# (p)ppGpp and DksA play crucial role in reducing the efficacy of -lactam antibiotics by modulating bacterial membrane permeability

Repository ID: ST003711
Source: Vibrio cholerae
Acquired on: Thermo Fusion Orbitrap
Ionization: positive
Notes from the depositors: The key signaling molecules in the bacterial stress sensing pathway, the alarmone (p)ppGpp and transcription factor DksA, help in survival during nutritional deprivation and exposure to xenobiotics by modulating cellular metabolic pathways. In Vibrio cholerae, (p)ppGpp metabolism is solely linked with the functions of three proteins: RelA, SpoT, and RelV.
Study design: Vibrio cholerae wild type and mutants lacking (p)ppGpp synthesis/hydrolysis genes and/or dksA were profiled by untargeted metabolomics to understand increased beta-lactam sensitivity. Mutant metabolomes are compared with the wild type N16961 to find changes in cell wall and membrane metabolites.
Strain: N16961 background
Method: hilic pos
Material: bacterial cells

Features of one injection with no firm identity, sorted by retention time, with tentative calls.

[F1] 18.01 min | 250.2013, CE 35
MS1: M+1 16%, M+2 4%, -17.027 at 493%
50-100% | 57.034 [C3H5O+]
20-50% | 59.050 [C3H7O+]
5-20% | 79.993, 94.930, 99.081 [C6H11O+], 115.076 [C6H11O2+], 157.123 [C9H17O2+], 176.876, 195.168, 215.051, 231.109
Annotation?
Best ion formula, uncertain: C12H28NO4+. (p = 0.67).
Chance of each structure for C12H24O4 [M+NH4]+: C=CCOCC(C)OCC(C)OCC(C)O 0.31; 2-[2-(2-prop-2-enoxypropoxy)propoxy]propan-1-ol, C=CCOC(C)COC(C)COC(C)CO 0.05; not listed 0.64

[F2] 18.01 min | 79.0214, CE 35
50-100% | 63.998, 79.022 [C2H7OS+ (precursor)]
20-50% | 61.011 [C2H5S+]
5-20% | 52.346, 52.443, 55.742, 55.921, 56.408, 61.826, 63.470, 65.264, 70.304, 70.829, 75.915
Best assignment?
Likely formula C2H6OS ([M+H]+, ion C2H7OS+). (p = 0.77).
Chance of each structure for C2H6OS [M+H]+: Dimethyl sulfoxide, C[S+](C)[O-] 0.10; 2-Mercaptoethanol, OCCS 0.06; not listed 0.84

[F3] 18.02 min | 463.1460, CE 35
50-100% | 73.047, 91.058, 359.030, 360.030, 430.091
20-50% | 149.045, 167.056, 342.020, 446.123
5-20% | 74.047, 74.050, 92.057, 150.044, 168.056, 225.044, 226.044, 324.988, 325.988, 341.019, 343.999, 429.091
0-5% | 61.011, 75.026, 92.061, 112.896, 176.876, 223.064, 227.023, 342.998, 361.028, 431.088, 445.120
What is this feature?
Likely siloxane background ion. (p = 0.95)

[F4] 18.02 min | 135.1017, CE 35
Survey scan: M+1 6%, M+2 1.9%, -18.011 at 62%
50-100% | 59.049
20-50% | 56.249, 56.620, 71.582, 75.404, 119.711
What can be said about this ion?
The ion is C6H15O3+. A better scan would help confirm this. Much of the strong signal is not assigned to this ion.

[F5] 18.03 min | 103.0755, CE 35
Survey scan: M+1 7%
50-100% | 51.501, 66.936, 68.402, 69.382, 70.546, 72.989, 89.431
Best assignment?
The ion is C5H11O2+. A better scan would help confirm this. Much of the strong signal is not assigned to this ion.

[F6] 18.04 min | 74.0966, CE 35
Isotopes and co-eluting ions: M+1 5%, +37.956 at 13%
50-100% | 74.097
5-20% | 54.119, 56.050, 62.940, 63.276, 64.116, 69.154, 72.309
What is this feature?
The ion is C4H12N+. A better scan would help confirm this.

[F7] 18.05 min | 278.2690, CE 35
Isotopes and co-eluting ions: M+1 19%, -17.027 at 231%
50-100% | 59.050 [C3H7O+], 103.076 [C5H11O2+]
20-50% | 57.070 [C4H9+], 71.086 [C5H11+], 85.102 [C6H13+]
5-20% | 121.086 [C5H13O3+], 149.024
0-5% | 219.058, 249.121
What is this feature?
Tentatively 1-[2-(2-methoxyethoxy)ethoxy]decane, CCCCCCCCCCOCCOCCOC or a related isomer (C15H32O3, [M+NH4]+). Likely class: Organooxygen compounds. (p = 0.52).
Chance of each structure for C15H32O3 [M+NH4]+: 1-[2-(2-methoxyethoxy)ethoxy]decane, CCCCCCCCCCOCCOCCOC 0.52; 2-(1-decoxypropan-2-yloxy)ethanol, CCCCCCCCCCOCC(C)OCCO 0.04; not listed 0.44

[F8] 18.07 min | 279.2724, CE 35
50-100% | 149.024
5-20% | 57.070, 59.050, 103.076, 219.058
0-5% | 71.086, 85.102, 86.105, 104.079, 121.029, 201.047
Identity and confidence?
The ion is C15H36NO3+. What was isolated is the M+1 isotope of that ion. The spectrum may be mixed.

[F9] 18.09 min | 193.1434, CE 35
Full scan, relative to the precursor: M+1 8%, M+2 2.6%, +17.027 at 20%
50-100% | 59.050 [C3H7O+]
0-5% | 55.256, 55.761, 55.763, 69.378, 76.578, 78.882, 81.721, 84.098, 86.600, 88.219, 93.192, 185.751
Which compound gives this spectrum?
Likely formula C9H20O4 ([M+H]+, ion C9H21O4+). (p = 0.72)

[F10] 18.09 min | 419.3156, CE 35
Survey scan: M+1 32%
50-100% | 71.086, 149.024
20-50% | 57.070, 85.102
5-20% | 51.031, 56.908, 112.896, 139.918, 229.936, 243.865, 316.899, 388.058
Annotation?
Ranked ion formulas (unconfirmed): C26H43O4+ 0.83. The first would be C26H42O4 as [M+H]+. Under C26H43O4+: fragments: 149.024 C8H5O3+, 85.102 C6H13+, 71.086 C5H11+, 57.070 C4H9+.

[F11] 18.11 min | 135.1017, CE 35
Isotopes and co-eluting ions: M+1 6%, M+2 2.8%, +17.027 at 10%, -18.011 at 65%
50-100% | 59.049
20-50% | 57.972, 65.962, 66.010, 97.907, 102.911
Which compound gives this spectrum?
Likely formula C6H14O3 ([M+H]+, ion C6H15O3+).

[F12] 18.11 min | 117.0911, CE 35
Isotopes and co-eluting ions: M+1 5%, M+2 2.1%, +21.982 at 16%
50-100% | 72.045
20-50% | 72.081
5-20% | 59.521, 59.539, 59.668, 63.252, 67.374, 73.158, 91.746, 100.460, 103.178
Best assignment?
Likely formula C6H12O2 ([M+H]+, ion C6H13O2+). Much of the strong signal is not assigned to this ion.

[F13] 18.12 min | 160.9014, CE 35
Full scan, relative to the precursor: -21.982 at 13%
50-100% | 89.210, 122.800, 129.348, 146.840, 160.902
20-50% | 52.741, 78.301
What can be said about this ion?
Likely inorganic or metal-containing ion. A better scan would help confirm this. (p = 0.78)

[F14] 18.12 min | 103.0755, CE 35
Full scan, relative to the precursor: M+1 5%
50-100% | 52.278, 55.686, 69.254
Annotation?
The ion is C5H11O2+. A better scan would help confirm this. Much of the strong signal is not assigned to this ion.

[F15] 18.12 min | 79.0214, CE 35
50-100% | 63.998, 79.022 [C2H7OS+ (precursor)]
5-20% | 55.751, 61.011 [C2H5S+], 62.019, 67.881, 75.933, 76.867
Annotation?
Tentatively Dimethyl sulfoxide, C[S+](C)[O-] (C2H6OS, [M+H]+). (p = 0.69).
Chance of each structure for C2H6OS [M+H]+: Dimethyl sulfoxide, C[S+](C)[O-] 0.69; not listed 0.31
